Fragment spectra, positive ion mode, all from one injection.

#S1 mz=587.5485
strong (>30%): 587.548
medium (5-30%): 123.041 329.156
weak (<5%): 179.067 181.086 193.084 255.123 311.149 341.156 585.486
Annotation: The ion is C36H72N2NaO2+. This ion alone may not settle the call. Eluted at 775 s.

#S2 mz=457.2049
strong (>30%): 121.064 [C8H9O+] 123.042 123.080 [C8H11O+] 137.058 [C6H10NaO2+] 137.095 139.074 [C6H12NaO2+] 193.084 [C9H14NaO3+] 195.096 197.079 [C8H14NaO4+] 237.110 [C11H18NaO4+]
Annotation: Tentative composition C20H34NaO10+. The call may need more than this one scan. Eluted at 671 s.

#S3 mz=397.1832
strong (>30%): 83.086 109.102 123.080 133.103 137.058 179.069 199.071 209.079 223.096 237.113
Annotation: Fragments with one fitting formula: 109.102 C8H13+, 83.086 C6H11+. Eluted at 698 s.

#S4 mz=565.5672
strong (>30%): 282.279 [C18H36NO+] 310.312
medium (5-30%): 281.295 [C18H37N2+] 283.285 299.305 [C18H39N2O+] 300.311 309.327 [C20H41N2+] 311.316 327.338 [C20H43N2O+] 565.566 [C36H73N2O2+ precursor]
Annotation: Tentative composition C36H73N2O2+. The call may need more than this one scan. Eluted at 768 s.
Candidates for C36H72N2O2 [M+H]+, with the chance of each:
- N-[2-(hexadecanoylamino)ethyl]octadecanamide, CCCCCCCCCCCCCCCCCC(=O)NCCNC(=O)CCCCCCCCCCCCCCC, p=0.11
- CCCCCCCCCCCCCCCC(=O)NCCN(CC)C(=O)CCCCCCCCCCCCCCC (in silico), p=0.05
- other, p=0.84

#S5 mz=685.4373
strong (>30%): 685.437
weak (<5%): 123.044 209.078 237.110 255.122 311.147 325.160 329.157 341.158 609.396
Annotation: Tentative composition C42H63NaO4P+. This ion alone may not settle the call. Eluted at 690 s.

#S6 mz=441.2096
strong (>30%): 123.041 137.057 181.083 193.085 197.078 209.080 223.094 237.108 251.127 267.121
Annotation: Not annotated. Eluted at 783 s.

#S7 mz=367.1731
strong (>30%): 123.042 137.059 [C8H9O2+] 179.068 [C8H12NaO3+] 181.084 [C8H14NaO3+] 183.062 [C7H12NaO4+] 193.083 [C9H14NaO3+] 209.078 [C9H14NaO4+] 223.094 [C10H16NaO4+] 237.110 [C11H18NaO4+] 365.191
Annotation: Tentative composition C17H28NaO7+. The call may need more than this one scan. Eluted at 784 s.

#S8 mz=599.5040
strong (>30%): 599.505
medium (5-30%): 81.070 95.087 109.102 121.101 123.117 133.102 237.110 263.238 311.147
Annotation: Tentative composition C39H67O4+. Eluted at 681 s.

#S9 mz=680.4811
strong (>30%): 495.267 [C30H40O4P+] 551.328 [C34H48O4P+] 552.334 607.392 [C38H56O4P+] 663.457 [C42H64O4P+]
medium (5-30%): 439.204 [C26H32O4P+] 496.269 608.395 664.457 665.461
Annotation: Likely Tris(2,4-di-tert-butylphenyl)phosphate, CC(C)(C)c1ccc(OP(=O)(Oc2ccc(C(C)(C)C)cc2C(C)(C)C)Oc2ccc(C(C)(C)C)cc2C(C)(C)C)c(C(C)(C)C)c1 (C42H63O4P, [M+NH4]+). Likely class: Organic phosphoric acids and derivatives. Eluted at 695 s.
Candidates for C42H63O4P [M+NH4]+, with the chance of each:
- Tris(2,4-di-tert-butylphenyl)phosphate, CC(C)(C)c1ccc(OP(=O)(Oc2ccc(C(C)(C)C)cc2C(C)(C)C)Oc2ccc(C(C)(C)C)cc2C(C)(C)C)c(C(C)(C)C)c1, p=0.78
- other, p=0.22

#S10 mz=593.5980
strong (>30%): 310.311 [C20H40NO+]
medium (5-30%): 309.326 [C20H41N2+] 311.315 323.145 327.338 [C20H43N2O+] 328.340 593.596 [C38H77N2O2+ precursor]
weak (<5%): 307.149
Annotation: Likely CCCCCCCCCCCCCCCCCC(=O)NCCNC(=O)CCCCCCCCCCCCCCCCC or a close isomer (C38H76N2O2, [M+H]+). Likely class: Fatty Acyls. Eluted at 679 s.
Candidates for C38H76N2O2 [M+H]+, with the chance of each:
- CCCCCCCCCCCCCCCCCC(=O)NCCNC(=O)CCCCCCCCCCCCCCCCC, p=0.73
- other, p=0.27

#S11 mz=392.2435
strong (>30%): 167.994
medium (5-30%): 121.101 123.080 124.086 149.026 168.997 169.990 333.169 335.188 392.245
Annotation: Ranked ion formulas (unconfirmed): C22H34NO5+ 0.50. If C22H34NO5+: assigned ions: 333.169 C19H25O5+, 123.080 C8H11O+, 121.101 C9H13+. Eluted at 682 s.

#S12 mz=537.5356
strong (>30%): 282.280 [C18H36NO+]
medium (5-30%): 281.295 [C18H37N2+] 283.284 299.306 [C18H39N2O+]
weak (<5%): 300.309
Annotation: [M+H]+ of C34H68N2O2; a weak lead is N-[2-(hexadecanoylamino)ethyl]hexadecanamide, CCCCCCCCCCCCCCCC(=O)NCCNC(=O)CCCCCCCCCCCCCCC or something close to it. Likely class: Fatty Acyls. Eluted at 703 s.
Candidates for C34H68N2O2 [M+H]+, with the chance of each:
- N-[2-(hexadecanoylamino)ethyl]hexadecanamide, CCCCCCCCCCCCCCCC(=O)NCCNC(=O)CCCCCCCCCCCCCCC, p=0.67
- other, p=0.33

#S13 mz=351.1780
strong (>30%): 123.042 179.068 [C8H12NaO3+] 181.085 [C8H14NaO3+] 235.094 [C11H16NaO4+] 237.109 [C11H18NaO4+] 291.157 [C15H24NaO4+] 293.135 [C14H22NaO5+] 349.194 351.178 [C17H28NaO6+ precursor]
medium (5-30%): 235.130 [C12H20NaO3+]
Annotation: Ion C17H28NaO6+, likely [M+Na]+ of C17H28O6; structure open. Eluted at 783 s.

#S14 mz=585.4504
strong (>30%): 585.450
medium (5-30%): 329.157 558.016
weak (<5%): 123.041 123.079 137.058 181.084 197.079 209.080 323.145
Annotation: No confident match or formula. Eluted at 667 s.

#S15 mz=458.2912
strong (>30%): 167.994 458.292 [C27H40NO5+ precursor]
medium (5-30%): 95.086 [C7H11+] 109.102 [C8H13+] 123.041 123.117 [C9H15+] 137.133 [C10H17+] 168.996 346.167 456.331
Annotation: Tentative composition C27H40NO5+. The call may need more than this one scan. Eluted at 678 s.

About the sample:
Source given for the study: food metagenome
Instrument: maXis
Preparation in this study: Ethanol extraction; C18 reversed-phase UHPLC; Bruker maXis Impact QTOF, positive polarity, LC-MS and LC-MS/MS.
Sample metadata: material: food; setting: Amazon food; method: C18 RP-UHPLC, maXis Impact, positive mode; extract: ethanol; food: Tuna with manoco
Dataset: UrbanizationGradient Foods
Tags: food, amazon
